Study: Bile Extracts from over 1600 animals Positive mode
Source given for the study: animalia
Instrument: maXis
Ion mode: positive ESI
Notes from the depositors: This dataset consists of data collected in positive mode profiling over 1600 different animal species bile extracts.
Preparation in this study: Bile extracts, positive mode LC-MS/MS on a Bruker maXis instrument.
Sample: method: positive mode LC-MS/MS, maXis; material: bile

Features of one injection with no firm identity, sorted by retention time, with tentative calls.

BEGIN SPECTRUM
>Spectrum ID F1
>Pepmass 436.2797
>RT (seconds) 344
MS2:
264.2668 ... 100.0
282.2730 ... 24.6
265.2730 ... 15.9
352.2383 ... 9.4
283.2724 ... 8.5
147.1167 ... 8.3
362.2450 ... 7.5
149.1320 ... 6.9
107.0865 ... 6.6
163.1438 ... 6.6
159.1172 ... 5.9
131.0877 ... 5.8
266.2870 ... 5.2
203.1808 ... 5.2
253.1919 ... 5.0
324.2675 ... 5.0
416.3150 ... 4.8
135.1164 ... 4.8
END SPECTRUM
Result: Tentative composition C21H43NO6P+. (p = 0.53).
Assigned peaks: 362.2450 C18H37NO4P+ loss of C3H6O2; 324.2675 C16H39NO3P+ loss of C5H4O3; 264.2668 C18H34N+ loss of C3H9O6P; 159.1172 C12H15+; 149.1320 C11H17+; 147.1167 C11H15+; 135.1164 C10H15+; 107.0865 C8H11+

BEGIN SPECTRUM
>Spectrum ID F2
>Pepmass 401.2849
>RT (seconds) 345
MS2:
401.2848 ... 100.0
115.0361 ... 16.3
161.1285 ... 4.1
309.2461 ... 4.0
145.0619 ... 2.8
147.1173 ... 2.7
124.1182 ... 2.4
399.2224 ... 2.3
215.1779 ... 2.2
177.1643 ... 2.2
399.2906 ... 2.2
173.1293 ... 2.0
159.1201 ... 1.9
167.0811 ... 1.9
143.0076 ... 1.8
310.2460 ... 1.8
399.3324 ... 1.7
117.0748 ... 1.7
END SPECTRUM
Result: Fragments with one fitting formula: 147.1173 C11H15+.

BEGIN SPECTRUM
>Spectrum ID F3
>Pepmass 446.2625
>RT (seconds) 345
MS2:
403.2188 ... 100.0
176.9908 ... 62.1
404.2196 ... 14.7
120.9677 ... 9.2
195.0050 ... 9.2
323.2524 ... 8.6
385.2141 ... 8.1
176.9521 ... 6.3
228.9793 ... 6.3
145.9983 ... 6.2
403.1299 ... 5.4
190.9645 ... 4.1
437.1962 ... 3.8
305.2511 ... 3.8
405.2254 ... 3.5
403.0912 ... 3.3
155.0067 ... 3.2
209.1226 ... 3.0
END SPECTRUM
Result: Tentatively the lipid LPE O-15:1 (C20H42NO6P, [M+Na]+). (p = 0.78).
Assigned peaks: 403.2188 C18H37NaO6P+ loss of C2H5N; 323.2524 C18H36NaO3+ loss of C2H6NO3P; 176.9908 C3H7NaO5P+; 120.9677 C2H2O4P+

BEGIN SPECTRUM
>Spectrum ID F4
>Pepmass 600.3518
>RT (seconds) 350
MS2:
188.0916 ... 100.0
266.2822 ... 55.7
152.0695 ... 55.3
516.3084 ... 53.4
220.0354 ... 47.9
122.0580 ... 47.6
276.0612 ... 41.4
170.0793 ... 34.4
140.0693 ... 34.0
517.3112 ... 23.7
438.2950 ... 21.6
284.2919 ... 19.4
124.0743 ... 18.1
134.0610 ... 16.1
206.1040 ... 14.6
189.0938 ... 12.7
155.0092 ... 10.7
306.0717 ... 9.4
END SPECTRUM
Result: Ranked ion formulas (unconfirmed): C29H55NNaO8S+ (score 0.12, explains 100%).

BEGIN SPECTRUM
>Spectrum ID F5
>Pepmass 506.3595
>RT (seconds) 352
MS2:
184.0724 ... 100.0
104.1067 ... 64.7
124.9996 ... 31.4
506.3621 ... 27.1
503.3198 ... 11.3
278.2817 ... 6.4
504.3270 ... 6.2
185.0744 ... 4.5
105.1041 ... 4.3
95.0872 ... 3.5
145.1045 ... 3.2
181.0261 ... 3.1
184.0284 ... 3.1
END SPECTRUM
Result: Tentatively the lipid LPC O-18:2 (C26H52NO6P, [M+H]+). (p = 0.69).
Assigned peaks: 506.3621 C26H53NO6P+ precursor; 278.2817 C19H36N+; 184.0724 C5H15NO4P+; 124.9996 C2H6O4P+; 104.1067 C5H14NO+

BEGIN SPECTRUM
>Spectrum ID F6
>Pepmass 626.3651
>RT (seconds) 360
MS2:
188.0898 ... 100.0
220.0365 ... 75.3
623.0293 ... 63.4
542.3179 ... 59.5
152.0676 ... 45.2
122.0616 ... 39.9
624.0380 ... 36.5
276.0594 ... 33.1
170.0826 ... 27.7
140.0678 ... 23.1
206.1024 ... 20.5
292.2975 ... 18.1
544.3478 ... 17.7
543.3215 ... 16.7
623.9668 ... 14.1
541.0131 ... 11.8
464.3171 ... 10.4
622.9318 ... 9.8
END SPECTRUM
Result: Neutral losses: C6H10O5 to 464.3171.

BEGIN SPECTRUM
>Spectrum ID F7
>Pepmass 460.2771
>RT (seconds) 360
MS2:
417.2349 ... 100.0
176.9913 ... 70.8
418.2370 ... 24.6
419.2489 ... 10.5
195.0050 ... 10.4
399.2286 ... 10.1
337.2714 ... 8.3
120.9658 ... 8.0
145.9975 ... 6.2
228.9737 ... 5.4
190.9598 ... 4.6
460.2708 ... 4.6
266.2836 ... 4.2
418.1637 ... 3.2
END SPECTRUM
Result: Tentatively the lipid LPE O-16:1 (C21H44NO6P, [M+Na]+). (p = 0.52).
Assigned peaks: 419.2489 C19H41NaO6P+ loss of C2H3N; 417.2349 C19H39NaO6P+ loss of C2H5N; 399.2286 C19H37NaO5P+ loss of C2H7NO; 337.2714 C19H38NaO3+ loss of C2H6NO3P; 266.2836 C18H36N+ loss of C3H8NaO6P; 176.9913 C3H7NaO5P+; 145.9975 C2H6NNaO3P+

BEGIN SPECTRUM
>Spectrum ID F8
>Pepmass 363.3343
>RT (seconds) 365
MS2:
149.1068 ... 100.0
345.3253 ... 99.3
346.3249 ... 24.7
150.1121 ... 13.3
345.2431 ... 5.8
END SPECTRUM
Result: Neutral losses: H2O to 345.3253. Ranked ion formulas (unconfirmed): C23H43N2O+ (score 0.91, explains 48%). If right, neutral C23H42N2O, [M+H]+. Under C23H43N2O+: fragments: 345.3253 C23H41N2+, 149.1068 C9H13N2+.

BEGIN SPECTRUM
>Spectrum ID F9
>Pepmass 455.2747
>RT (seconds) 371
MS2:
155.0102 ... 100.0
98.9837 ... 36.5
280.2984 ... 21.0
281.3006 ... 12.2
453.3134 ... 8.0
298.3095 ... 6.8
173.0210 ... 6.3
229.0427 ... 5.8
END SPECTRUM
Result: C21H44O8P+; most likely C21H43O8P as [M+H]+. No structure assigned. Likely class: Glycerophospholipids. This scan alone may not settle the call. (p = 0.90).
Assigned peaks: 173.0210 C3H10O6P+; 155.0102 C3H8O5P+; 98.9837 H4O4P+

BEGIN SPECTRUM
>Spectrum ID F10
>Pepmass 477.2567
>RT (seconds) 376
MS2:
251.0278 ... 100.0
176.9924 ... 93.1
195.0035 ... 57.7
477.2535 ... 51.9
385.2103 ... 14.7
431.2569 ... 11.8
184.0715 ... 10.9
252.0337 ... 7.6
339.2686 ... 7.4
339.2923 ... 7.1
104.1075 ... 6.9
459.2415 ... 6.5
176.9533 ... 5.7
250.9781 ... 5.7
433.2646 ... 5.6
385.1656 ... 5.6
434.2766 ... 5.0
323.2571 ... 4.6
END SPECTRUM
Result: Tentatively the lipid LPG O-15:1 (C21H43O8P, [M+Na]+). (p = 0.56).
Assigned peaks: 477.2535 C21H43NaO8P+ precursor; 433.2646 C20H43NaO6P+ loss of CO2; 251.0278 C6H13NaO7P+; 176.9924 C3H7NaO5P+

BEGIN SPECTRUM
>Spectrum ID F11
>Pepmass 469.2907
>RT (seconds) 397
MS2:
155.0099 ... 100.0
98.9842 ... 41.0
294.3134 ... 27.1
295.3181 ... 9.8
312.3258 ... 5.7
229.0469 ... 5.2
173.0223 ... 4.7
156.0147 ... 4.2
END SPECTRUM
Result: Tentatively the lipid LPG O-16:1 (C22H45O8P, [M+H]+). (p = 0.67).
Assigned peaks: 155.0099 C3H8O5P+; 98.9842 H4O4P+

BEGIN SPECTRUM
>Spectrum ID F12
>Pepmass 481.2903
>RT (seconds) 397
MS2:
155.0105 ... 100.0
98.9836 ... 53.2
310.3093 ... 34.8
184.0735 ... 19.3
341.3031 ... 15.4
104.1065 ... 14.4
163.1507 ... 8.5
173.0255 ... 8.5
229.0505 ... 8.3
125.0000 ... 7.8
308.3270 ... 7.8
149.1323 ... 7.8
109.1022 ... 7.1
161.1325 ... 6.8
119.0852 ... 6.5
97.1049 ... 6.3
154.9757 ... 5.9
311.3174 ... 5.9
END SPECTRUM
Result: Fragments with one fitting formula: 161.1325 C12H17+, 149.1323 C11H17+, 119.0852 C9H11+, 109.1022 C8H13+, 104.1065 C5H14NO+.

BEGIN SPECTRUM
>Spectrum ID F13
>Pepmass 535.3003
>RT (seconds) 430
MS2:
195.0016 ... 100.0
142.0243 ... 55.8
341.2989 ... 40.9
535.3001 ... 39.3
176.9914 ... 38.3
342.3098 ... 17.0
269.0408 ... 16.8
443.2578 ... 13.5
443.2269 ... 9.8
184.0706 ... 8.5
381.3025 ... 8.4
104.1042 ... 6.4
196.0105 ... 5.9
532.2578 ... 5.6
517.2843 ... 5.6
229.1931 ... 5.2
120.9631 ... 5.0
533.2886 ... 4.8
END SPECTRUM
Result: Tentatively the lipid LPG 18:0 (C24H49O9P, [M+Na]+). This scan alone may not settle the call. (p = 0.69).
Assigned peaks: 535.3001 C24H49NaO9P+ precursor; 517.2843 C24H47NaO8P+ loss of H2O; 195.0016 C3H9NaO6P+; 176.9914 C3H7NaO5P+

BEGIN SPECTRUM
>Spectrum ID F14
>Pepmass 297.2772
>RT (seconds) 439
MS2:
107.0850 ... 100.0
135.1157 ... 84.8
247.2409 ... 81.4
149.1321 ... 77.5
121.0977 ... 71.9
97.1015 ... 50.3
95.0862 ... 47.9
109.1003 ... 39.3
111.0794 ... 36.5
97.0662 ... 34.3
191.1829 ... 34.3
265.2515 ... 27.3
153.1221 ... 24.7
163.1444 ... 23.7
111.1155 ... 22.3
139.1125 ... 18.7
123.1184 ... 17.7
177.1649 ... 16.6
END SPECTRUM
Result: Tentatively the lipid FA 18:1 methyl ester (C19H36O2, [M+H]+). (p = 0.55).
Assigned peaks: 265.2515 C18H33O+ loss of CH4O; 247.2409 C18H31+ loss of CH6O2; 149.1321 C11H17+ loss of C8H20O2; 139.1125 C9H15O+ loss of C10H22O; 135.1157 C10H15+ loss of C9H22O2; 111.1155 C8H15+ loss of C11H22O2; 111.0794 C7H11O+ loss of C12H26O; 109.1003 C8H13+ loss of C11H24O2; 107.0850 C8H11+ loss of C11H26O2; 97.1015 C7H13+; 95.0862 C7H11+

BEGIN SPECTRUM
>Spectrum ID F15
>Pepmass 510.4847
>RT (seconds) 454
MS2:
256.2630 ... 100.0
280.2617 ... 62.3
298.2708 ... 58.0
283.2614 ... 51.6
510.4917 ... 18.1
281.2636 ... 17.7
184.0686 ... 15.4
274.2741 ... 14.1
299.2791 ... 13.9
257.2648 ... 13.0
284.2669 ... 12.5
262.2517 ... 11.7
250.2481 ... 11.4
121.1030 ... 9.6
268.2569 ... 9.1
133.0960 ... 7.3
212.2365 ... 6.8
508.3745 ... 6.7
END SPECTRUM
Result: Tentatively the lipid Cer 32:1;O2 (C32H63NO3, [M+H]+). (p = 0.59).
Assigned peaks: 510.4917 C32H64NO3+ precursor; 298.2708 C18H36NO2+; 283.2614 C18H35O2+; 280.2617 C18H34NO+; 274.2741 C16H36NO2+; 262.2517 C18H32N+; 256.2630 C16H34NO+; 212.2365 C14H30N+
